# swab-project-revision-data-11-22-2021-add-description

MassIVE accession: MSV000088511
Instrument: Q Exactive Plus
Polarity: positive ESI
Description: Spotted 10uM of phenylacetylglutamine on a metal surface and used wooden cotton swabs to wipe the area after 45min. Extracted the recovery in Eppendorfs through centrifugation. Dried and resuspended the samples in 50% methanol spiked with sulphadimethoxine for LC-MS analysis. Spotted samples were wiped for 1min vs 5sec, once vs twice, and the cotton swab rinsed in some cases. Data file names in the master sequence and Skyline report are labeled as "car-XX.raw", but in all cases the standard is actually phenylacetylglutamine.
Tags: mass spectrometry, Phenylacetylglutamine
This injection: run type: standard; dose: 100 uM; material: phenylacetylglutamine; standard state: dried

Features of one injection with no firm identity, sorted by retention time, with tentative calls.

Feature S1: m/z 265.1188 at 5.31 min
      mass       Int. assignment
   55.0550        180    C4H7+
   57.0343        146   C3H5O+
   61.0291        107  C2H5O2+
   61.0404        185
   69.0342        919 C4H5O+ (C9H12N2O3 lost)
   71.0498        121 C4H7O+ (C9H10N2O3 lost)
   81.0341        146 C5H5O+ (C8H12N2O3 lost)
   83.0496        586 C5H7O+ (C8H10N2O3 lost)
   84.0448        475 C4H6NO+ (C9H11NO3 lost)
   85.0289        111 C4H5O2+ (C9H12N2O2 lost)
   91.0547        421 C7H7+ (C6H10N2O4 lost)
   93.0703        173 C7H9+ (C6H8N2O4 lost)
   99.0446        197 C5H7O2+ (C8H10N2O2 lost)
  105.0703        136 C8H9+ (C5H8N2O4 lost)
  111.0444        218 C6H7O2+ (C7H10N2O2 lost)
  119.0494        709 C8H7O+ (C5H10N2O3 lost)
  121.0649        232 C8H9O+ (C5H8N2O3 lost)
  129.0547        725 C6H9O3+ (C7H8N2O lost)
  130.0499       1000 C5H8NO3+ (C8H9NO lost)
  136.0759        153 C8H10NO+ (C5H7NO3 lost)
  147.0767        113 C5H11N2O3+ (C8H6O lost)
  175.0659         93
Ion C13H17N2O4+, likely [M+H]+ of C13H16N2O4; structure open.

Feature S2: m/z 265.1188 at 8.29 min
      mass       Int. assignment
   73.0128         59
   84.0450        535 C4H6NO+ (C9H11NO3 lost)
   91.0546        413 C7H7+ benzyl/tropylium
  125.0974         68
  130.0500       1000 C5H8NO3+ (*C(CCC(N)=O)C(=O)O)
  136.0755        154 C8H10NO+ (*NC(=O)Cc1ccccc1)
  137.1296         75
  262.7528         76
[M+H]+ of C13H16N2O4, probably Phenylacetylglutamine, NC(=O)CCC(NC(=O)Cc1ccccc1)C(=O)O. Class: Carboxylic acids and derivatives. This scan alone may not settle the call.
Structure candidates for C13H16N2O4 [M+H]+, most likely first: Phenylacetylglutamine, NC(=O)CCC(NC(=O)Cc1ccccc1)C(=O)O: 89%; other: 11%

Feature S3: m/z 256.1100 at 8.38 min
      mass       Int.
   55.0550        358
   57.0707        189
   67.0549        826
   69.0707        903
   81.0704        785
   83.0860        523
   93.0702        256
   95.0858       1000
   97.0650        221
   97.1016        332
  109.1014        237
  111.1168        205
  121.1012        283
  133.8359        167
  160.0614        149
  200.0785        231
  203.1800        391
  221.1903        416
Small ions: 121.1012 C9H13+, 111.1168 C8H15+, 109.1014 C8H13+, 97.1016 C7H13+, 97.0650 C6H9O+, 95.0858 C7H11+, 93.0702 C7H9+, 83.0860 C6H11+, 81.0704 C6H9+. Formula: undetermined. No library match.
